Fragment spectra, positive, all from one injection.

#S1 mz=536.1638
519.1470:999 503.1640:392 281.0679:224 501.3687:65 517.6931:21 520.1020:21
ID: Likely siloxane background ion. A better scan would help confirm this. Confidence 0.93. Retention 11.3 min.

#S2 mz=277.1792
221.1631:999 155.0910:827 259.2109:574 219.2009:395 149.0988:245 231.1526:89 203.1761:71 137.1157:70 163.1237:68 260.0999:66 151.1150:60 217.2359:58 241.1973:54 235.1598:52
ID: Composition C17H25O3+; not identified further. A better scan would help confirm this. Much of the strong signal is not assigned to this ion. Retention 11.4 min.

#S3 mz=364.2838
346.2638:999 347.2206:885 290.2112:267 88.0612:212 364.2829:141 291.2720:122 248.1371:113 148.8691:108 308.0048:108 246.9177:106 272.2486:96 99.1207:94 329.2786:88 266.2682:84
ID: Tentative composition C22H38NO3+. Much of the strong signal is not assigned to this ion. Retention 11.5 min.

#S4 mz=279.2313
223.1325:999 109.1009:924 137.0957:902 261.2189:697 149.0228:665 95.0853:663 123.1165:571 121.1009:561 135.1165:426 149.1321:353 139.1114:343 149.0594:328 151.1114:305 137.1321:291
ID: Composition C18H31O2+; not identified further. Confidence 1.00. Retention 11.7 min.
Assigned peaks: 151.1114 C10H15O+ | 149.1321 C11H17+ | 139.1114 C9H15O+ | 137.1321 C10H17+ | 137.0957 C9H13O+ | 135.1165 C10H15+ | 123.1165 C9H15+ | 121.1009 C9H13+ | 109.1009 C8H13+ | 95.0853 C7H11+

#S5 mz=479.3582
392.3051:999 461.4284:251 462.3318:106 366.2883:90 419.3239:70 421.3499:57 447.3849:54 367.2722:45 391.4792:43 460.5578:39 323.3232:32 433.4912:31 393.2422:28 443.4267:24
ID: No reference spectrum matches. Tentative formulas, best first: C26H47N4O4+ (42% of fragment height). Assuming C26H47N4O4+: fragment formulas: 462.3318 C26H44N3O4+, 419.3239 C25H43N2O3+, 367.2722 C24H35N2O+, 366.2883 C24H36N3+. Mass differences fit NH3 to 462.3318. Retention 11.8 min.

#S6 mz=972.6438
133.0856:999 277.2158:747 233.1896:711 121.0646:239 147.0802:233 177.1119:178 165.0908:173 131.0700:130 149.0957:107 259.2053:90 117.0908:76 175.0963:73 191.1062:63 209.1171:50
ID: Ion C48H94NO18+, likely [M+NH4]+ of C48H90O18; structure open. Confidence 0.71. Retention 12.1 min.
Possible structures for C48H90O18 [M+NH4]+ (probability): CC(C)(C)CC(C)(C)c1ccc(OCCOCCOCCOCCOCCOCCOCCOCCOCCOCCOCCOCCOCCOCCOCCOCCOCCO)cc1 (0.20) | CCCCCCCCc1ccc(OCCOCCOCCOCCOCCOCCOCCOCCOCCOCCOCCOCCOCCOCCOCCOCCOCCO)cc1 (0.18) | none of these (0.62)
Assigned peaks: 277.2158 C18H29O2+ | 259.2053 C18H27O+ | 233.1896 C16H25O+ | 209.1171 C12H17O3+ | 191.1062 C12H15O2+ | 177.1119 C8H17O4+ | 175.0963 C8H15O4+ | 165.0908 C10H13O2+ | 149.0957 C10H13O+ | 147.0802 C10H11O+ | 133.0856 C6H13O3+ | 131.0700 C6H11O3+ | 121.0646 C8H9O+ | 117.0908 C6H13O2+

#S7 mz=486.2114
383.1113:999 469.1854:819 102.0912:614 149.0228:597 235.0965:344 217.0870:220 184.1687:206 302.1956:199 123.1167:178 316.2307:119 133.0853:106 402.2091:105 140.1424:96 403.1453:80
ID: Tentative composition C26H32NO8+. Confidence 0.59. Retention 12.1 min.
Assigned peaks: 469.1854 C26H29O8+ (loss of NH3) | 383.1113 C21H19O7+ | 235.0965 C13H15O4+ | 217.0870 C16H11N+• | 184.1687 C11H22NO+ | 149.0228 C8H5O3+ | 133.0853 C6H13O3+ | 123.1167 C9H15+

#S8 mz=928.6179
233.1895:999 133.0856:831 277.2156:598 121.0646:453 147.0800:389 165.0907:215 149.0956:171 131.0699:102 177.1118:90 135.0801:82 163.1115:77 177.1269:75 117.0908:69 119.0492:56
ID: Ion C46H90NO17+, likely [M+NH4]+ of C46H86O17; structure open. Confidence 0.75. Retention 12.1 min.
Possible structures for C46H86O17 [M+NH4]+ (probability): CC(C)(C)CC(C)(C)c1ccc(OCCOCCOCCOCCOCCOCCOCCOCCOCCOCCOCCOCCOCCOCCOCCOCCO)cc1 (0.27) | CCCCCCCCc1ccc(OCCOCCOCCOCCOCCOCCOCCOCCOCCOCCOCCOCCOCCOCCOCCOCCO)cc1 (0.13) | none of these (0.60)
Assigned peaks: 277.2156 C18H29O2+ | 233.1895 C16H25O+ | 177.1269 C12H17O+ | 177.1118 C8H17O4+ | 165.0907 C10H13O2+ | 163.1115 C11H15O+ | 149.0956 C10H13O+ | 147.0800 C10H11O+ | 135.0801 C9H11O+ | 133.0856 C6H13O3+ | 131.0699 C6H11O3+ | 121.0646 C8H9O+ | 119.0492 C8H7O+ | 117.0908 C6H13O2+

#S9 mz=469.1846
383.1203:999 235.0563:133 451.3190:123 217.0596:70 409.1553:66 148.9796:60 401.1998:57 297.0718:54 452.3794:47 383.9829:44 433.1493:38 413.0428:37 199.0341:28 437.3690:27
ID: Tentative composition C26H29O8+. This ion alone may not settle the call. Much of the strong signal is not assigned to this ion. Retention 12.2 min.

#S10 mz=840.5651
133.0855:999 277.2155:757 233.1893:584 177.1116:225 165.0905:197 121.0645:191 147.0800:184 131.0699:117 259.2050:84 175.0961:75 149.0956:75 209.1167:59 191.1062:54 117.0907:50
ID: [M+NH4]+ of C42H78O15; a weak lead is Triton X-100.14, CC(C)(C)CC(C)(C)c1ccc(OCCOCCOCCOCCOCCOCCOCCOCCOCCOCCOCCOCCOCCOCCO)cc1 or something close to it. Confidence 0.51. Retention 12.3 min.
Possible structures for C42H78O15 [M+NH4]+ (probability): Triton X-100.14, CC(C)(C)CC(C)(C)c1ccc(OCCOCCOCCOCCOCCOCCOCCOCCOCCOCCOCCOCCOCCOCCO)cc1 (0.35) | CCCCCCCCc1ccc(OCCOCCOCCOCCOCCOCCOCCOCCOCCOCCOCCOCCOCCOCCO)cc1 (0.15) | none of these (0.50)
Assigned peaks: 277.2155 C18H29O2+ | 259.2050 C18H27O+ | 233.1893 C16H25O+ | 209.1167 C12H17O3+ | 191.1062 C12H15O2+ | 177.1116 C8H17O4+ | 175.0961 C8H15O4+ | 165.0905 C10H13O2+ | 149.0956 C10H13O+ | 147.0800 C10H11O+ | 133.0855 C6H13O3+ | 131.0699 C6H11O3+ | 121.0645 C8H9O+ | 117.0907 C6H13O2+

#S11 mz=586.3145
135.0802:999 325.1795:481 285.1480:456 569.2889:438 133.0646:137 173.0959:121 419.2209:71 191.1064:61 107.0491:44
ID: [M+NH4]+ of C36H40O6; a weak lead is CC(C)(c1ccc(O)cc1)c1ccc(OCC(O)COc2ccc(C(C)(C)c3ccc(OCC4CO4)cc3)cc2)cc1 or something close to it. Class: Benzene and substituted derivatives. Confidence 0.50. Retention 12.4 min.
Possible structures for C36H40O6 [M+NH4]+ (probability): CC(C)(c1ccc(O)cc1)c1ccc(OCC(O)COc2ccc(C(C)(C)c3ccc(OCC4CO4)cc3)cc2)cc1 (0.22) | CC1(C)c2ccc(cc2)OCC(O)COc2ccc(cc2)C(C)(C)c2ccc(cc2)OCC(O)COc2ccc1cc2 (0.22) | none of these (0.56)
Assigned peaks: 569.2889 C36H41O6+ (loss of NH3) | 419.2209 C27H31O4+ | 325.1795 C21H25O3+ | 285.1480 C18H21O3+ | 191.1064 C12H15O2+ | 173.0959 C12H13O+ | 135.0802 C9H11O+ | 133.0646 C9H9O+ | 107.0491 C7H7O+

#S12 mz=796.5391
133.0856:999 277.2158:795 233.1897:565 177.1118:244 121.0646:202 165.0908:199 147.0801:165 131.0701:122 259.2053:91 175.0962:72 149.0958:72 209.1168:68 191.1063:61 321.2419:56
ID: [M+NH4]+ of C40H74O14; a weak lead is Triton X-100.13, CC(C)(C)CC(C)(C)c1ccc(OCCOCCOCCOCCOCCOCCOCCOCCOCCOCCOCCOCCOCCO)cc1 or something close to it. Confidence 0.51. Retention 12.5 min.
Possible structures for C40H74O14 [M+NH4]+ (probability): Triton X-100.13, CC(C)(C)CC(C)(C)c1ccc(OCCOCCOCCOCCOCCOCCOCCOCCOCCOCCOCCOCCOCCO)cc1 (0.36) | CCCCCCCCc1ccc(OCCOCCOCCOCCOCCOCCOCCOCCOCCOCCOCCOCCOCCO)cc1 (0.13) | none of these (0.51)
Assigned peaks: 321.2419 C20H33O3+ | 277.2158 C18H29O2+ | 259.2053 C18H27O+ | 233.1897 C16H25O+ | 209.1168 C12H17O3+ | 191.1063 C12H15O2+ | 177.1118 C8H17O4+ | 175.0962 C8H15O4+ | 165.0908 C10H13O2+ | 149.0958 C10H13O+ | 147.0801 C10H11O+ | 133.0856 C6H13O3+ | 131.0701 C6H11O3+ | 121.0646 C8H9O+

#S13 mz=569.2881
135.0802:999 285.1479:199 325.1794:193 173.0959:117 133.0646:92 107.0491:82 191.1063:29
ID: [M+H]+ of C36H40O6; a weak lead is CC(C)(c1ccc(O)cc1)c1ccc(OCC(O)COc2ccc(C(C)(C)c3ccc(OCC4CO4)cc3)cc2)cc1 or something close to it. Confidence 0.51. Retention 12.5 min.
Possible structures for C36H40O6 [M+H]+ (probability): CC1(C)c2ccc(cc2)OCC(O)COc2ccc(cc2)C(C)(C)c2ccc(cc2)OCC(O)COc2ccc1cc2 (0.30) | CC(C)(c1ccc(O)cc1)c1ccc(OCC(O)COc2ccc(C(C)(C)c3ccc(OCC4CO4)cc3)cc2)cc1 (0.25) | none of these (0.45)
Assigned peaks: 325.1794 C21H25O3+ | 285.1479 C18H21O3+ | 173.0959 C12H13O+ | 135.0802 C9H11O+ | 133.0646 C9H9O+ | 107.0491 C7H7O+

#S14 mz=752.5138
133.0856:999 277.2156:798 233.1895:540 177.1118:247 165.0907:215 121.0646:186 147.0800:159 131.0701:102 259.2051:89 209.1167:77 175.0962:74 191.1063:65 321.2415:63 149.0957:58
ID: [M+NH4]+ of C38H70O13; a weak lead is CC(C)(C)CC(C)(C)c1ccc(OCCOCCOCCOCCOCCOCCOCCOCCOCCOCCOCCOCCO)cc1 or something close to it. Confidence 0.51. Retention 12.6 min.
Possible structures for C38H70O13 [M+NH4]+ (probability): CC(C)(C)CC(C)(C)c1ccc(OCCOCCOCCOCCOCCOCCOCCOCCOCCOCCOCCOCCO)cc1 (0.32) | CCCCCCCCc1ccc(OCCOCCOCCOCCOCCOCCOCCOCCOCCOCCOCCOCCO)cc1 (0.17) | none of these (0.51)
Assigned peaks: 321.2415 C20H33O3+ | 277.2156 C18H29O2+ | 259.2051 C18H27O+ | 233.1895 C16H25O+ | 209.1167 C12H17O3+ | 191.1063 C12H15O2+ | 177.1118 C8H17O4+ | 175.0962 C8H15O4+ | 165.0907 C10H13O2+ | 149.0957 C10H13O+ | 147.0800 C10H11O+ | 133.0856 C6H13O3+ | 131.0701 C6H11O3+ | 121.0646 C8H9O+

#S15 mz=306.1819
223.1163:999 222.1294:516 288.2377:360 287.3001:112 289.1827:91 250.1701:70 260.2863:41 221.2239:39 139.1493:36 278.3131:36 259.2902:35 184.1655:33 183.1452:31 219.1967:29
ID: Tentative composition C16H24N3O3+. A better scan would help confirm this. Much of the strong signal is not assigned to this ion. Retention 12.8 min.

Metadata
Organism or sample type: Homo sapiens
Mass spectrometer: LTQ Orbitrap Velos
Run details: treatment: mock infection (control); method: lipidomics LC-MS/MS, HSST3 column, positive mode; time: 24 h; material: primary lung fibroblasts
Study: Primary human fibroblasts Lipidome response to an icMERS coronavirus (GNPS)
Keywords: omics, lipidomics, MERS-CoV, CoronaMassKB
